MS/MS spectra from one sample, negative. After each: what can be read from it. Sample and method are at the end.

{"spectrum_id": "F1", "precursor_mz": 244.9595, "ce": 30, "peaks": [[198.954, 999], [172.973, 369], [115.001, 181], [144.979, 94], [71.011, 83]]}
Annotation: Reads as inorganic or metal-containing ion. Estimated probability 0.80.

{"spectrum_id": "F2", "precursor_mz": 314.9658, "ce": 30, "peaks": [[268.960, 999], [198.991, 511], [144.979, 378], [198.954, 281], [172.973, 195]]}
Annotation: Reads as inorganic or metal-containing ion. Estimated probability 0.80.

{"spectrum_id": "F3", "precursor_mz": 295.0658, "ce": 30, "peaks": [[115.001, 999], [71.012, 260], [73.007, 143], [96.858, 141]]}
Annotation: Ion C10H15O10-, likely [M-H]- of C10H16O10; structure open. Much of the strong signal is not assigned to this ion.

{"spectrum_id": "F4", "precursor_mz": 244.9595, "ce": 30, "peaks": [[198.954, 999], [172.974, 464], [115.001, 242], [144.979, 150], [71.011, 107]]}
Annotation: Reads as inorganic or metal-containing ion. Estimated probability 0.80.

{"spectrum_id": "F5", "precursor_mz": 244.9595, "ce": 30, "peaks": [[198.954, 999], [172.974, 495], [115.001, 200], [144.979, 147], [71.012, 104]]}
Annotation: Reads as inorganic or metal-containing ion. Estimated probability 0.80.

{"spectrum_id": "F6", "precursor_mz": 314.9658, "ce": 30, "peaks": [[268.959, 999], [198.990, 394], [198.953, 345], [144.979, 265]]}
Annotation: Reads as inorganic or metal-containing ion. Estimated probability 0.80.

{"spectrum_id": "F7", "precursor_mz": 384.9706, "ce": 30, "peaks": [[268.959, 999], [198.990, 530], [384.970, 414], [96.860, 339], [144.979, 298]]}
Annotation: Reads as inorganic or metal-containing ion. Estimated probability 0.80.

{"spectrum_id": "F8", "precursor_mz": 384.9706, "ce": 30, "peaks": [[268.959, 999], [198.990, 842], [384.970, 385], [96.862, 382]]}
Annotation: Reads as inorganic or metal-containing ion. Estimated probability 0.80.
